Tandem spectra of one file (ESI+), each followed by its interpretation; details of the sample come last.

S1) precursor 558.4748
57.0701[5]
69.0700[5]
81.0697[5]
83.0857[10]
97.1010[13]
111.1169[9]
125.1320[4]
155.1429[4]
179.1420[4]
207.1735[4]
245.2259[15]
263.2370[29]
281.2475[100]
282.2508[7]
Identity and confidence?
Ion C32H64NO6+, likely [M+NH4]+ of C32H60O6; structure open.
Peaks:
  281.2475 = C18H33O2+
  263.2370 = C18H31O+
  245.2259 = C18H29+
  207.1735 = C14H23O+
  179.1420 = C12H19O+
  155.1429 = C10H19O+
  125.1320 = C9H17+
  111.1169 = C8H15+
  97.1010 = C7H13+
  83.0857 = C6H11+
  81.0697 = C6H9+
  69.0700 = C5H9+
  57.0701 = C4H9+

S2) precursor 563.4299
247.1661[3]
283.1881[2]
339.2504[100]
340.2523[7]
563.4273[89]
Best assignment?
Ion formula probably C32H60NaO6+.
Peaks:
  563.4273 = precursor
  339.2504 = C18H36NaO4+

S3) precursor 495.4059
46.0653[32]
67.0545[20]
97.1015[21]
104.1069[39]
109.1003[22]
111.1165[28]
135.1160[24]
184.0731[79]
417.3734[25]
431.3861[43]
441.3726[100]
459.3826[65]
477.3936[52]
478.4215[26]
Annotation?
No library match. No confident formula. Precursor loses H2O to 477.3936, 2 H2O to 459.3826, 3 H2O to 441.3726. Low-mass fragments fit 111.1165 C8H15+, 104.1069 C5H14NO+, 97.1015 C7H13+, 67.0545 C5H7+, 46.0653 C2H8N+. Often a marker: 104.1069 (choline); isomers are possible.

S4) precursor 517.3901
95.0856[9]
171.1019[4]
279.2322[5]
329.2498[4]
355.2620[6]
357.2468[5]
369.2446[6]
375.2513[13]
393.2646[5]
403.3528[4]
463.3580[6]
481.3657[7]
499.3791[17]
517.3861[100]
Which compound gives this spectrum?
Ion formula probably C32H53O5+.

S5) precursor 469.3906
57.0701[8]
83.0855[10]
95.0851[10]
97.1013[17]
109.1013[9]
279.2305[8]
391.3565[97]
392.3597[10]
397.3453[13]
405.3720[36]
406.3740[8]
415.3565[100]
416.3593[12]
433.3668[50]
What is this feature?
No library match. Formula candidates: C28H53O5+ (score 0.24, explains 82%). Precursor loses 3 H2O to 415.3565, CH2O2 + H2O to 405.3720. Low-mass fragments fit 109.1013 C8H13+, 97.1013 C7H13+, 95.0851 C7H11+, 83.0855 C6H11+, 57.0701 C4H9+.

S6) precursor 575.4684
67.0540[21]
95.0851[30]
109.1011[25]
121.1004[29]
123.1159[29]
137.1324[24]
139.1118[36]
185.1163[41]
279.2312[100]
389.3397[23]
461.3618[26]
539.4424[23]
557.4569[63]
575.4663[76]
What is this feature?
Ion formula probably C36H63O5+. Another ion of the same compound would help confirm this.
Peaks:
  575.4663 = precursor
  557.4569 = C36H61O4+ (loss of H2O)
  461.3618 = C29H49O4+ (loss of C7H14O)
  389.3397 = C26H45O2+ (loss of C10H18O3)
  279.2312 = C18H31O2+
  185.1163 = C10H17O3+
  139.1118 = C9H15O+
  137.1324 = C10H17+
  123.1159 = C9H15+
  121.1004 = C9H13+
  109.1011 = C8H13+
  95.0851 = C7H11+
  67.0540 = C5H7+

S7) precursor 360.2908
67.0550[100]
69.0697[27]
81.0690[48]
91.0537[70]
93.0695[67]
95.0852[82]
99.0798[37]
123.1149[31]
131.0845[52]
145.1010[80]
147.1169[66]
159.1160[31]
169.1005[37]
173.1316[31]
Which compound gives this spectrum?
Ion formula probably C23H38NO2+. Another ion of the same compound would help confirm this.
Peaks:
  173.1316 = C13H17+ (loss of C10H21NO2)
  169.1005 = C13H13+ (loss of C10H25NO2)
  159.1160 = C12H15+
  147.1169 = C11H15+
  145.1010 = C11H13+
  131.0845 = C10H11+
  99.0798 = C6H11O+
  95.0852 = C7H11+
  93.0695 = C7H9+
  91.0537 = C7H7+
  81.0690 = C6H9+
  69.0697 = C5H9+
  67.0550 = C5H7+

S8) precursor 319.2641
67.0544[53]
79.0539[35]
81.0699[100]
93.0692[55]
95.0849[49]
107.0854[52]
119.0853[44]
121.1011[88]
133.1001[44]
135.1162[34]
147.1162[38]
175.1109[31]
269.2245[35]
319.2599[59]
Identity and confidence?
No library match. No confident formula. Low-mass fragments fit 147.1162 C11H15+, 135.1162 C10H15+, 121.1011 C9H13+, 119.0853 C9H11+, 107.0854 C8H11+, 95.0849 C7H11+, 81.0699 C6H9+, 79.0539 C6H7+, 67.0544 C5H7+.

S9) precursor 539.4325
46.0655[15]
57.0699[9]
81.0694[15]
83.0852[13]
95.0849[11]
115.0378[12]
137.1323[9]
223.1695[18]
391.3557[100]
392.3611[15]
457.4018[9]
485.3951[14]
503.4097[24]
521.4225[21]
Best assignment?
Ion C32H59O6+, likely [M+H]+ of C32H58O6; structure open.
Peaks:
  503.4097 = C32H55O4+ (loss of 2 H2O)
  391.3557 = C26H47O2+ (loss of C6H12O4)
  223.1695 = C14H23O2+
  137.1323 = C10H17+
  115.0378 = C5H7O3+
  95.0849 = C7H11+
  83.0852 = C6H11+
  81.0694 = C6H9+
  57.0699 = C4H9+

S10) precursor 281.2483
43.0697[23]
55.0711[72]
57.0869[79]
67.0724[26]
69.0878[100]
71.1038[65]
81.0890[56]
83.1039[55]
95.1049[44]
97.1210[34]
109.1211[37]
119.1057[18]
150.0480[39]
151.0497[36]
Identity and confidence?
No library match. No confident formula.

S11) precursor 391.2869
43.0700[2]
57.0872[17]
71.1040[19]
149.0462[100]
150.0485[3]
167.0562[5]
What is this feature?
Likely siloxane background ion.

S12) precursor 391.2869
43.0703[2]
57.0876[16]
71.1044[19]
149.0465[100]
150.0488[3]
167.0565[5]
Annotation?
Likely siloxane background ion.

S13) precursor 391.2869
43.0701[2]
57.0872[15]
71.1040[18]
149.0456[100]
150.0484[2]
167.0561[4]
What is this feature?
Likely siloxane background ion. This scan alone may not settle the call.

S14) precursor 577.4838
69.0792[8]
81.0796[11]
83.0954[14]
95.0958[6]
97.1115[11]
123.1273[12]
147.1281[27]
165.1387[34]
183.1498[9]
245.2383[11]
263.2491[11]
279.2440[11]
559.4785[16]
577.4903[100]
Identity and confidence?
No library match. No confident formula. Low-mass fragments fit 165.1387 C10H17N2+.

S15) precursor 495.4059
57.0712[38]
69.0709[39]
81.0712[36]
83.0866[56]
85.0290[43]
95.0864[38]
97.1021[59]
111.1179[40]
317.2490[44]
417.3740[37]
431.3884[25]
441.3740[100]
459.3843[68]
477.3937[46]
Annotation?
Ion formula probably C30H55O5+. The call may need more than this one scan.

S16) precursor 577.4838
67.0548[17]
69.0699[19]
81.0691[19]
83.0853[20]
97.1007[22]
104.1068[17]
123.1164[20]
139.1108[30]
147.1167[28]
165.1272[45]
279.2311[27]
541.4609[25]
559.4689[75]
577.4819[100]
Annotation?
Ion formula probably C36H65O5+.
Peaks:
  577.4819 = precursor
  541.4609 = C36H61O3+ (loss of 2 H2O)
  279.2311 = C18H31O2+
  165.1272 = C11H17O+
  147.1167 = C11H15+
  139.1108 = C9H15O+
  123.1164 = C9H15+
  97.1007 = C7H13+
  83.0853 = C6H11+
  81.0691 = C6H9+
  69.0699 = C5H9+
  67.0548 = C5H7+

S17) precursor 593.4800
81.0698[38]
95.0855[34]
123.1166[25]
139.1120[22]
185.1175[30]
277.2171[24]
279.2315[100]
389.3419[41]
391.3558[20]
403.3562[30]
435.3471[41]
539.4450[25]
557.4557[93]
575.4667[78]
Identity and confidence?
Ion formula probably C36H65O6+.
Peaks:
  575.4667 = C36H63O5+ (loss of H2O)
  557.4557 = C36H61O4+ (loss of 2 H2O)
  539.4450 = C36H59O3+ (loss of 3 H2O)
  435.3471 = C27H47O4+ (loss of C9H18O2)
  403.3562 = C27H47O2+ (loss of C9H18O4)
  391.3558 = C26H47O2+
  389.3419 = C26H45O2+
  279.2315 = C18H31O2+
  185.1175 = C10H17O3+
  139.1120 = C9H15O+
  123.1166 = C9H15+
  95.0855 = C7H11+
  81.0698 = C6H9+

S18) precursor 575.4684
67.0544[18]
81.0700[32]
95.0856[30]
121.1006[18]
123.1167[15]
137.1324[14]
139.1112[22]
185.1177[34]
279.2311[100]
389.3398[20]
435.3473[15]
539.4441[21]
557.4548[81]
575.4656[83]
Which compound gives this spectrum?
Ion formula probably C36H63O5+. Another ion of the same compound would help confirm this.
Peaks:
  575.4656 = precursor
  557.4548 = C36H61O4+ (loss of H2O)
  539.4441 = C36H59O3+ (loss of 2 H2O)
  435.3473 = C27H47O4+ (loss of C9H16O)
  389.3398 = C26H45O2+ (loss of C10H18O3)
  279.2311 = C18H31O2+
  185.1177 = C10H17O3+
  139.1112 = C9H15O+
  137.1324 = C10H17+
  123.1167 = C9H15+
  121.1006 = C9H13+
  95.0856 = C7H11+
  81.0700 = C6H9+
  67.0544 = C5H7+

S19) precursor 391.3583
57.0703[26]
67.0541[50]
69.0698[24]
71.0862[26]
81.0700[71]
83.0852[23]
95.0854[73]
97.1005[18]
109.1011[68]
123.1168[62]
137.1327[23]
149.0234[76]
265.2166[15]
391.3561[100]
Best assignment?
The ion is C26H47O2+. Class: Fatty Acyls.
Peaks:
  391.3561 = precursor
  265.2166 = C17H29O2+ (loss of C9H18)
  137.1327 = C10H17+
  123.1168 = C9H15+
  109.1011 = C8H13+
  97.1005 = C7H13+
  95.0854 = C7H11+
  83.0852 = C6H11+
  81.0700 = C6H9+
  71.0862 = C5H11+
  69.0698 = C5H9+
  67.0541 = C5H7+
  57.0703 = C4H9+

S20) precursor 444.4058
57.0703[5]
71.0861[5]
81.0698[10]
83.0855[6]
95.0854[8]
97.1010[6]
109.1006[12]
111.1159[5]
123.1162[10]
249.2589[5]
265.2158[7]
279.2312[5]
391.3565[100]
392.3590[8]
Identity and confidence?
Ion formula probably C26H54NO4+.
Peaks:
  391.3565 = C26H47O2+ (loss of 2 H2O + NH3)
  123.1162 = C9H15+
  111.1159 = C8H15+
  109.1006 = C8H13+
  97.1010 = C7H13+
  95.0854 = C7H11+
  83.0855 = C6H11+
  81.0698 = C6H9+
  71.0861 = C5H11+
  57.0703 = C4H9+

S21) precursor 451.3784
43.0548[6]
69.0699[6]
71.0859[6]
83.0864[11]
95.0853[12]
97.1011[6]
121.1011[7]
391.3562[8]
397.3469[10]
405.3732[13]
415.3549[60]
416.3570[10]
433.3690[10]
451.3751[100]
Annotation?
The ion is C28H51O4+.

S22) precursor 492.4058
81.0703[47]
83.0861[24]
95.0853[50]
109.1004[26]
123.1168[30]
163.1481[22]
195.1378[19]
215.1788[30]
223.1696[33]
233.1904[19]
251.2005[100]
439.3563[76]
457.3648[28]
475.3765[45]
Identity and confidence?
Ion C30H54NO4+, likely [M+NH4]+ of C30H50O4; structure open.
Peaks:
  475.3765 = C30H51O4+ (loss of NH3)
  439.3563 = C30H47O2+ (loss of 2 H2O + NH3)
  251.2005 = C16H27O2+
  233.1904 = C16H25O+
  223.1696 = C14H23O2+
  215.1788 = C16H23+
  195.1378 = C12H19O2+
  163.1481 = C12H19+
  123.1168 = C9H15+
  109.1004 = C8H13+
  95.0853 = C7H11+
  83.0861 = C6H11+
  81.0703 = C6H9+

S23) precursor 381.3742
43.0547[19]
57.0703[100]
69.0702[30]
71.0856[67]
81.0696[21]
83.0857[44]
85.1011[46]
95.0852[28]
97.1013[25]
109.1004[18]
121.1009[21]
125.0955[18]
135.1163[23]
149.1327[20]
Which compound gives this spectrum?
Ion C25H49O2+, likely [M+H]+ of C25H48O2; structure open.
Peaks:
  149.1327 = C11H17+
  135.1163 = C10H15+
  125.0955 = C8H13O+
  121.1009 = C9H13+
  109.1004 = C8H13+
  97.1013 = C7H13+
  95.0852 = C7H11+
  85.1011 = C6H13+
  83.0857 = C6H11+
  81.0696 = C6H9+
  71.0856 = C5H11+
  69.0702 = C5H9+
  57.0703 = C4H9+
  43.0547 = C3H7+

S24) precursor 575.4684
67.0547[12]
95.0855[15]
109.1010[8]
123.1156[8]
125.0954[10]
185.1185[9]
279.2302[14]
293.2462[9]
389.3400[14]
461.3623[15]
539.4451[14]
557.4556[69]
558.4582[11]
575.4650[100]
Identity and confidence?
Ion formula probably C36H63O5+. This scan alone may not settle the call.
Peaks:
  575.4650 = precursor
  557.4556 = C36H61O4+ (loss of H2O)
  539.4451 = C36H59O3+ (loss of 2 H2O)
  461.3623 = C29H49O4+ (loss of C7H14O)
  389.3400 = C26H45O2+ (loss of C10H18O3)
  293.2462 = C19H33O2+
  125.0954 = C8H13O+
  109.1010 = C8H13+
  95.0855 = C7H11+
  67.0547 = C5H7+

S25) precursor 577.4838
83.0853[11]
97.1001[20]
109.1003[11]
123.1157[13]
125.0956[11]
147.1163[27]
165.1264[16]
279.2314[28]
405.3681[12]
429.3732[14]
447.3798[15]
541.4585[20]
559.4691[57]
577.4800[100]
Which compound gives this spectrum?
Ion formula probably C36H65O5+.
Peaks:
  577.4800 = precursor
  429.3732 = C29H49O2+ (loss of C7H16O3)
  279.2314 = C18H31O2+
  165.1264 = C11H17O+
  147.1163 = C11H15+
  125.0956 = C8H13O+
  123.1157 = C9H15+
  109.1003 = C8H13+
  97.1001 = C7H13+
  83.0853 = C6H11+

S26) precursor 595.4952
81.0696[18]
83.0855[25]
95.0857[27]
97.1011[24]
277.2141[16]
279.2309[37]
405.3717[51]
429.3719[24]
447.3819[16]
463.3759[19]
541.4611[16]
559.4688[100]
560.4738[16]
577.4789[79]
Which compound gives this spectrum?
Ion formula probably C36H67O6+.

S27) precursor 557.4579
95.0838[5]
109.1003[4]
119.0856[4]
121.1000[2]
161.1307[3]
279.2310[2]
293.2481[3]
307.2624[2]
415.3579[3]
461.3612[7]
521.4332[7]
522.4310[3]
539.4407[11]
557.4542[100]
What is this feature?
Ion formula probably C36H61O4+.

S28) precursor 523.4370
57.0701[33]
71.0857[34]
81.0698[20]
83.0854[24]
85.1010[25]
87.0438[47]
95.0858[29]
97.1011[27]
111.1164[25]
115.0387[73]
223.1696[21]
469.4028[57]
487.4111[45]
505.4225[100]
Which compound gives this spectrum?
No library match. No confident formula. Precursor loses 3 H2O to 469.4028. Low-mass fragments fit 115.0387 C5H7O3+, 111.1164 C8H15+, 97.1011 C7H13+, 95.0858 C7H11+, 87.0438 C4H7O2+, 85.1010 C6H13+, 83.0854 C6H11+, 81.0698 C6H9+, 71.0857 C5H11+, 57.0701 C4H9+.

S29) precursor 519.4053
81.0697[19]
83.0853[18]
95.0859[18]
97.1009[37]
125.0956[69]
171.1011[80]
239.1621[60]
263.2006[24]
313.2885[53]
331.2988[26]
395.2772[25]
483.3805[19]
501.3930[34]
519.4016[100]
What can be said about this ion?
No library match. No confident formula. Precursor loses H2O to 501.3930. Low-mass fragments fit 171.1011 C9H15O3+, 125.0956 C8H13O+, 97.1009 C7H13+, 95.0859 C7H11+, 83.0853 C6H11+, 81.0697 C6H9+.

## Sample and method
Organism or sample type: Homo sapiens
Mass spectrometer: 6545 Q-TOF LC/MS
Sample: dose: 15 uL injection
Project: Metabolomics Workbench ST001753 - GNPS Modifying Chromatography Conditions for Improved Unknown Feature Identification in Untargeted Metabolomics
